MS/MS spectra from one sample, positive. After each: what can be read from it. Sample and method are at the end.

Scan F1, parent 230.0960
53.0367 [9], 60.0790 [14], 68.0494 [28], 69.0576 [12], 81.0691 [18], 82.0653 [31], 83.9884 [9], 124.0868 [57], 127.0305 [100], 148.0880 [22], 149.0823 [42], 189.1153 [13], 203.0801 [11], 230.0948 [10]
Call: Ion formula C9H16N3O2S+; adduct and structure open. This scan alone may not settle the call. Retention time: 601 s.

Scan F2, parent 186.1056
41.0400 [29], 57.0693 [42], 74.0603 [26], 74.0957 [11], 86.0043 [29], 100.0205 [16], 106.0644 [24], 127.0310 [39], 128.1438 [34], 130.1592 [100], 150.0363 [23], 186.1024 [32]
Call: Ion formula C8H16N3S+; adduct and structure open. This scan alone may not settle the call. Retention time: 601 s.

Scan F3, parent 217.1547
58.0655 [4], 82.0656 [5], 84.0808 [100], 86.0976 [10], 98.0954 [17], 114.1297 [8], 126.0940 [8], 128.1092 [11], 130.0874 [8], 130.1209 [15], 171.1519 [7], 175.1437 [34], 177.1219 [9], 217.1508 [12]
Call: Best ion formula, uncertain: C10H21N2O3+. The call may need more than this one scan. Retention time: 605 s.
Peak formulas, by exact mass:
  175.1437: C8H19N2O2+ (C2H2O lost)
  98.0954: C6H12N+
  84.0808: C5H10N+
  82.0656: C5H8N+
  58.0655: C3H8N+
Chance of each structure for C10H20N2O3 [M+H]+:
  N2-acetyl,N6,N6-dimethyllysine, CC(=O)NC(CCCCN(C)C)C(=O)O (36%)
  something else (64%)

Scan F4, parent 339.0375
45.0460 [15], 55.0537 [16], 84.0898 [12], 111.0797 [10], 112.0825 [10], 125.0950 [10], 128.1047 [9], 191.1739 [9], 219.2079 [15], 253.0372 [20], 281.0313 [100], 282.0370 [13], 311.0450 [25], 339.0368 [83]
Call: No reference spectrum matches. No confident formula. Losses from the precursor: C3H2O3 to 253.0372. By mass alone: 55.0537 C4H7+. Retention time: 606 s.

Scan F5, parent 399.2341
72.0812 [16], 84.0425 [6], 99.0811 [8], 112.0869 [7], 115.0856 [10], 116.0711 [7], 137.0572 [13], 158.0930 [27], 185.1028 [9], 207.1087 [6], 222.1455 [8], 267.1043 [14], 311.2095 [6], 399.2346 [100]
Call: [M+H]+ of C17H30N6O5; a weak lead is Pyroglutamylisoleucylarginine, CCC(C)C(NC(=O)C1CCC(=O)N1)C(=O)NC(CCCN=C(N)N)C(=O)O or something close to it. This scan alone may not settle the call. Retention time: 611 s.
Peak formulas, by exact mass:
  399.2346: C17H31N6O5+ precursor
  222.1455: C8H20N3O4+
  207.1087: C6H15N4O4+
  185.1028: C7H13N4O2+
  158.0930: C6H12N3O2+
  116.0711: C5H10NO2+
  115.0856: C5H11N2O+
  112.0869: C5H10N3+
  99.0811: C6H11O+
  72.0812: C4H10N+
Chance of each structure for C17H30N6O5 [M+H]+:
  CC(C)CC(NC(=O)C1CCC(=O)N1)C(=O)NC(CCCN=C(N)N)C(=O)O (28%)
  Pyroglutamylisoleucylarginine, CCC(C)C(NC(=O)C1CCC(=O)N1)C(=O)NC(CCCN=C(N)N)C(=O)O (7%)
  something else (65%)

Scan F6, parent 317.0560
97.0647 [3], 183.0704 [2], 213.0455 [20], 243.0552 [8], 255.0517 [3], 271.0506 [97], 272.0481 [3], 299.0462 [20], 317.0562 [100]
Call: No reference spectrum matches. Ranked ion formulas (unconfirmed): C15H10FN2O5+ (84% of fragment height). If right, neutral C15H9FN2O5, [M+H]+. Assuming C15H10FN2O5+: fragments: 299.0462 C15H8FN2O4+, 271.0506 C14H8FN2O3+, 243.0552 C13H8FN2O2+, 213.0455 C12H6FN2O+. Losses from the precursor: H2O to 299.0462, CH2O2 to 271.0506. Retention time: 616 s.

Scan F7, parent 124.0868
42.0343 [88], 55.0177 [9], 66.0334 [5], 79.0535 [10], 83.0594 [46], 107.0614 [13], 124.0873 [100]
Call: Best ion formula, uncertain: C6H10N3+. The call may need more than this one scan. Retention time: 623 s.
Peak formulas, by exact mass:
  124.0873: C6H10N3+ precursor
  83.0594: C4H7N2+ (C2H3N lost)
  66.0334: C4H4N+ (C2H6N2 lost)
  42.0343: C2H4N+ (C4H6N2 lost)

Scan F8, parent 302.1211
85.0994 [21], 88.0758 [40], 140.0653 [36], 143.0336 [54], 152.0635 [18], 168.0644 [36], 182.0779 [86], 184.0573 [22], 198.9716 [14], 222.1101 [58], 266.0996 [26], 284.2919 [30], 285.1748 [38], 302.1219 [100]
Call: C11H21NNaO7+; most likely C11H21NO7 as [M+Na]+. No structure assigned. Retention time: 632 s.
Peak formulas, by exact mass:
  302.1219: C11H21NNaO7+ precursor
  222.1101: C10H17NNaO3+ (CH4O4 lost)
  184.0573: C6H11NNaO4+
  182.0779: C7H13NNaO3+
  143.0336: C6H7O4+
  88.0758: C4H10NO+

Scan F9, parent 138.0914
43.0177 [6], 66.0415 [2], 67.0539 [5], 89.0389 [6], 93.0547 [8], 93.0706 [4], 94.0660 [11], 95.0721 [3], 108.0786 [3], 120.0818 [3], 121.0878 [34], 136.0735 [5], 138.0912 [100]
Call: C8H12NO+; most likely C8H11NO as [M+H]+. No structure assigned. Retention time: 635 s.
Peak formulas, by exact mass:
  138.0912: C8H12NO+ precursor
  121.0878: C8H11N+•
  94.0660: C6H8N+ (C2H4O lost)
  93.0706: C7H9+ (CH3NO lost)
  89.0389: C7H5+ (CH7NO lost)
  67.0539: C5H7+ (C3H5NO lost)
  43.0177: C2H3O+ (C6H9N lost)
Chance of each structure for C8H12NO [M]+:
  1-hydroxy-3,4,5-trimethylpyridin-1-ium, Cc1c[n+](O)cc(C)c1C (9%)
  1-hydroxy-2,4,5-trimethylpyridin-1-ium, Cc1cc(C)[n+](O)cc1C (6%)
  1-hydroxy-2,4,6-trimethylpyridin-1-ium, Cc1cc(C)[n+](O)c(C)c1 (6%)
  1-hydroxy-2,3,4-trimethylpyridin-1-ium, Cc1cc[n+](O)c(C)c1C (5%)
  something else (74%)

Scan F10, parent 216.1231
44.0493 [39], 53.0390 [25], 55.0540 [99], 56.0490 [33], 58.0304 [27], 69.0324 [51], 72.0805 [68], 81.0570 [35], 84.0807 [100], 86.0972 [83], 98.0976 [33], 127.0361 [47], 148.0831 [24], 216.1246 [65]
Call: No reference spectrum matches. Ranked ion formulas (unconfirmed): C10H18NO4+ (62% of fragment height). Assuming C10H18NO4+: fragment formulas: 86.0972 C5H12N+, 84.0807 C5H10N+, 72.0805 C4H10N+, 56.0490 C3H6N+, 55.0540 C4H7+, 53.0390 C4H5+, 44.0493 C2H6N+. Losses from the precursor: C5H8O4 to 84.0807. Retention time: 636 s.

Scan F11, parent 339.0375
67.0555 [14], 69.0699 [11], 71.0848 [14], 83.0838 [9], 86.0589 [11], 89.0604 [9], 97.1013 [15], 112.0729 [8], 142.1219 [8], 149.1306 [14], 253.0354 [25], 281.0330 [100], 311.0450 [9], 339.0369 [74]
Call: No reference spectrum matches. No confident formula. By mass alone: 97.1013 C7H13+, 89.0604 C4H9O2+, 71.0848 C5H11+, 69.0699 C5H9+. Retention time: 642 s.

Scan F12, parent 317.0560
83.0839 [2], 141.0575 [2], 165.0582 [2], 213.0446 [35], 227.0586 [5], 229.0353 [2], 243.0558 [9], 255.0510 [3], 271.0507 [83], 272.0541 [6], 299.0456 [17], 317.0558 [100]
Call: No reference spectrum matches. Ranked ion formulas (unconfirmed): C13H14N2NaO4S+ (85% of fragment height). Losses from the precursor: H2O to 299.0456, CH2O2 to 271.0507, C2H2O3 to 243.0558. Retention time: 649 s.

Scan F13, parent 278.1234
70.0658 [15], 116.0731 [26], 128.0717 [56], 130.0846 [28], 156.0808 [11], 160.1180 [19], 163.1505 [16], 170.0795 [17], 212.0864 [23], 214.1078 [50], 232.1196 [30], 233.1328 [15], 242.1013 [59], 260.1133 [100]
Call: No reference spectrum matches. No confident formula. Losses from the precursor: H2O to 260.1133, 2 H2O to 242.1013, CH2O2 + H2O to 214.1078. By mass alone: 70.0658 C4H8N+. Retention time: 665 s.

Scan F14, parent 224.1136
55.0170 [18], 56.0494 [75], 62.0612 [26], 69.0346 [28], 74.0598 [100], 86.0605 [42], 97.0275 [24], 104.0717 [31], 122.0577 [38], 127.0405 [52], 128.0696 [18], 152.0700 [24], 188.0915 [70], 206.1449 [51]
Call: Best ion formula, uncertain: C8H18NO6+. This scan alone may not settle the call. Retention time: 667 s.
Peak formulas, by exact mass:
  188.0915: C8H14NO4+ (2 H2O lost)
  152.0700: C8H10NO2+ (H8O4 lost)
  128.0696: C6H10NO2+ (C2H8O4 lost)
  97.0275: C5H5O2+
  86.0605: C4H8NO+
  74.0598: C3H8NO+
  56.0494: C3H6N+
  55.0170: C3H3O+

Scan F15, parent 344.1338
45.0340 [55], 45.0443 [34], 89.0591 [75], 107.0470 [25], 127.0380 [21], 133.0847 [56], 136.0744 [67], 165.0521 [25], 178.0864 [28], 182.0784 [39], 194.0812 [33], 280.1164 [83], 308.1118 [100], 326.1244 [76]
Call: Ion formula C15H22NO8+; adduct and structure open. This scan alone may not settle the call. Retention time: 669 s.
Peak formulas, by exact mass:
  326.1244: C15H20NO7+ (H2O lost)
  308.1118: C15H18NO6+ (2 H2O lost)
  280.1164: C14H18NO5+ (CH2O2 + H2O lost)
  194.0812: C10H12NO3+
  178.0864: C10H12NO2+
  127.0380: C6H7O3+
  89.0591: C4H9O2+
  45.0340: C2H5O+
Chance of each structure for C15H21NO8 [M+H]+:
  N-(1-deoxy-fructopyranos-1-yl)-tyrosine betaine, O=C(O)C(Cc1ccc(O)cc1)NCC1(O)OCC(O)C(O)C1O (6%)
  O=C(O)C(Cc1ccc(O)cc1)NCC(=O)C(O)C(O)C(O)CO (4%)
  something else (90%)

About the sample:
Organism: Homo sapiens
Mass spectrometer: 6545 Q-TOF LC/MS
Dose: 2 uL injection
Dataset: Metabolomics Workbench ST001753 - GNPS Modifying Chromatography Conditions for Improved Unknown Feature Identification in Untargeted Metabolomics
Tags: GNPS
